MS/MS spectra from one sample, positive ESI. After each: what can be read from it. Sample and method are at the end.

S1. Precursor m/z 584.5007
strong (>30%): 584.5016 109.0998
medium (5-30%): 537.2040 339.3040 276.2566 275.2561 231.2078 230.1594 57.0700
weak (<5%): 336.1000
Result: Ion formula probably C36H67NNaO3+. This ion alone may not settle the call. Elutes at 11.1 min.

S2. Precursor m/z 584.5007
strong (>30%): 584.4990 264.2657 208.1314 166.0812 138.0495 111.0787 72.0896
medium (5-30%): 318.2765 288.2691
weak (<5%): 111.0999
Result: Ion formula probably C36H67NNaO3+. This ion alone may not settle the call. Elutes at 11.1 min.

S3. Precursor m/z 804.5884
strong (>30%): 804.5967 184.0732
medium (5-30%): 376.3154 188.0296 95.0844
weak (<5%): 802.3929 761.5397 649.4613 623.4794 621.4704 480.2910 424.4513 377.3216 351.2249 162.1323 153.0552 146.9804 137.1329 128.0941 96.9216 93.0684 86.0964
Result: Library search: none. No confident formula. Small ions: 137.1329 C10H17+, 95.0844 C7H11+, 86.0964 C5H12N+. Elutes at 11.2 min.

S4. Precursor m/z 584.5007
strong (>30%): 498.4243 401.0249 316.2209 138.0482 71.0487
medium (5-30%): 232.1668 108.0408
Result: Composition C36H67NNaO3+; not identified further. This ion alone may not settle the call. Elutes at 11.2 min.

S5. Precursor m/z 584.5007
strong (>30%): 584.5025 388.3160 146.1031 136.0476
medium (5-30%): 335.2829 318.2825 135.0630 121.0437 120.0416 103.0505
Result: Ion formula probably C36H67NNaO3+. This ion alone may not settle the call. Elutes at 11.0 min.

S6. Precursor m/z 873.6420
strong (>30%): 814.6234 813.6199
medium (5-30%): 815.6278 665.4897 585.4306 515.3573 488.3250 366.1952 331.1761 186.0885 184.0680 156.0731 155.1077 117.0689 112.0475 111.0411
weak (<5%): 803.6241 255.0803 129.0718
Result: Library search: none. No confident formula. Losses from the precursor: C2H4O2 to 813.6199. Small ions: 117.0689 C9H9+. Elutes at 11.1 min.

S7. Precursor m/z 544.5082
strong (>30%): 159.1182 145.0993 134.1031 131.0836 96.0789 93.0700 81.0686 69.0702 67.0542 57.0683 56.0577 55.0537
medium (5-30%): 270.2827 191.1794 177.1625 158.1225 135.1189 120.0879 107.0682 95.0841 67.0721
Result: Ion formula probably C36H66NO2+. This scan alone may not settle the call. Elutes at 11.2 min.

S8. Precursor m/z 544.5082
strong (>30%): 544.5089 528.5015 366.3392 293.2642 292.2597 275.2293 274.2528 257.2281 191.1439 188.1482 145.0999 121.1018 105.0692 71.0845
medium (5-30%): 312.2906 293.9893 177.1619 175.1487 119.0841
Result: Ion formula probably C36H66NO2+. This scan alone may not settle the call. Elutes at 11.2 min.

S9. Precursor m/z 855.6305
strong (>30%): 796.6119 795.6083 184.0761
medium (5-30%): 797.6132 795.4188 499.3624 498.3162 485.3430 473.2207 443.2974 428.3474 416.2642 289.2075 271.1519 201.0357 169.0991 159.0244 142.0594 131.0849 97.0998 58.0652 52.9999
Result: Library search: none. No confident formula. Losses from the precursor: C2H4O2 to 795.6083. Small ions: 131.0849 C10H11+, 58.0652 C3H8N+. Elutes at 11.1 min.

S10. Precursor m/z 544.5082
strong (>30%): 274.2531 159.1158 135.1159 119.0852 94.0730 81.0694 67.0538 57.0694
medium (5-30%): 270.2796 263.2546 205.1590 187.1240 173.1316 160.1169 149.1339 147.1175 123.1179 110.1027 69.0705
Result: Main product ions: 274.2531 C19H32N+, 81.0694 C6H9+, 67.0538 C5H7+. Ion formula probably C36H66NO2+. Elutes at 11.0 min.

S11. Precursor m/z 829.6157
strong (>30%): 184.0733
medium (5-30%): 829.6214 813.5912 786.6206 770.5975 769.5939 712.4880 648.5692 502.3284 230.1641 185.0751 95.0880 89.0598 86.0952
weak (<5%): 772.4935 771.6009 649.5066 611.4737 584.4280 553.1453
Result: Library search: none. No confident formula. Losses from the precursor: C2H4O2 to 769.5939. Small ions: 89.0598 C4H9O2+. Elutes at 11.2 min.

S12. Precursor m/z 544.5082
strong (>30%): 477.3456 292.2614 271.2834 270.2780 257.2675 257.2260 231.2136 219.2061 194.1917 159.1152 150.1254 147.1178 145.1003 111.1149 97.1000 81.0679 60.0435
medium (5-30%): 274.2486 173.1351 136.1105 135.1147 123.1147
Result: Ion formula probably C36H66NO2+. Some main peaks are unassigned, so the spectrum may be mixed. Elutes at 11.1 min.

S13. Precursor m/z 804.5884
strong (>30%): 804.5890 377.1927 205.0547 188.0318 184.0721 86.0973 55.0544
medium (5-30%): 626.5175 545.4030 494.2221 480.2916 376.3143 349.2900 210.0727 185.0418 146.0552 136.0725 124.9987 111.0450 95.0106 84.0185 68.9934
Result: Ion formula probably C47H83NO7P+. Elutes at 11.2 min.

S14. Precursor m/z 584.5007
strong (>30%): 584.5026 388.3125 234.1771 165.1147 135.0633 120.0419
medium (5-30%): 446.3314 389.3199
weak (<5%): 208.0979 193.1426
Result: Ion formula probably C36H67NNaO3+. This ion alone may not settle the call. Elutes at 11.2 min.

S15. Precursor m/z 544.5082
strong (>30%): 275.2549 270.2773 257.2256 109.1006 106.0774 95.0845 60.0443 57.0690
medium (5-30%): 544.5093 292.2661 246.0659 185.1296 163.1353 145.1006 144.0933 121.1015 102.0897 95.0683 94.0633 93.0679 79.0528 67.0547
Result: Ion formula probably C36H66NO2+. This scan alone may not settle the call. Elutes at 11.1 min.

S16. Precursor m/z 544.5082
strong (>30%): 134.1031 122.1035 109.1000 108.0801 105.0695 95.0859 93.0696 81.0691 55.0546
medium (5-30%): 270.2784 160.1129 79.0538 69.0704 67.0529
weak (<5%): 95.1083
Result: Peaks explained: 105.0695 C8H9+, 95.0859 C7H11+, 81.0691 C6H9+, 55.0546 C4H7+. Ion formula probably C36H66NO2+. Elutes at 11.2 min.

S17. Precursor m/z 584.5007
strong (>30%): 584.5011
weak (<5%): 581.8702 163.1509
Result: Ion formula probably C36H67NNaO3+. This ion alone may not settle the call. Elutes at 11.1 min.

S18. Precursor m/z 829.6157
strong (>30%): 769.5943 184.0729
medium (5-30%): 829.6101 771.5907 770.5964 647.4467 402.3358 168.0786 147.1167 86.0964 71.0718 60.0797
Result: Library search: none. No confident formula. Losses from the precursor: C2H4O2 to 769.5943. Small ions: 147.1167 C11H15+, 86.0964 C5H12N+, 60.0797 C3H10N+. Elutes at 11.1 min.

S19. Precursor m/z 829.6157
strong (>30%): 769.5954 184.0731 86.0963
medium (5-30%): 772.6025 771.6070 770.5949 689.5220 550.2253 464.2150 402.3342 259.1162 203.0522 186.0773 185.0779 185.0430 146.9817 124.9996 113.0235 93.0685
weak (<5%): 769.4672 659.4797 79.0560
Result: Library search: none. No confident formula. Small ions: 113.0235 C5H5O3+, 86.0963 C5H12N+. Elutes at 11.1 min.

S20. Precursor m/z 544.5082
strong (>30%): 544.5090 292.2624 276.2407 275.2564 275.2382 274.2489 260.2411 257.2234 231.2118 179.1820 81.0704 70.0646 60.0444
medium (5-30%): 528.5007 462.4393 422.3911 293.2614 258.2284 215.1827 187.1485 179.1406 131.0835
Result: Ion formula probably C36H66NO2+. This scan alone may not settle the call. Some main peaks are unassigned, so the spectrum may be mixed. Elutes at 11.2 min.

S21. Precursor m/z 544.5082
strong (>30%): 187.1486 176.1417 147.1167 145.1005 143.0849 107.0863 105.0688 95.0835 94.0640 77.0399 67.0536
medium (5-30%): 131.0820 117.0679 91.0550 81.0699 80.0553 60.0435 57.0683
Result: Ion formula probably C36H66NO2+. This scan alone may not settle the call. Elutes at 11.2 min.

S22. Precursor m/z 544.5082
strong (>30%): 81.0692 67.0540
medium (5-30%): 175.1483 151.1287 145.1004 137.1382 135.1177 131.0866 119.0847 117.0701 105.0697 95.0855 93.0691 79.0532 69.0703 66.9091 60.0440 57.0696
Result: Ion formula probably C36H66NO2+. This scan alone may not settle the call. Elutes at 11.0 min.

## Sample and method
Source: Tunicata
Instrument: 6545 Q-TOF LC/MS
Study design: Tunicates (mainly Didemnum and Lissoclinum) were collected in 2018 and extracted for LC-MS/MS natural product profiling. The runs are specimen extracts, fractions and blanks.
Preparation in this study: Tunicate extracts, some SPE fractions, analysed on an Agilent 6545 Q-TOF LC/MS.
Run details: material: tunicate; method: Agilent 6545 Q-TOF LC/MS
Study: South African Tunicate 2018 collection in Algoa Bay
MassIVE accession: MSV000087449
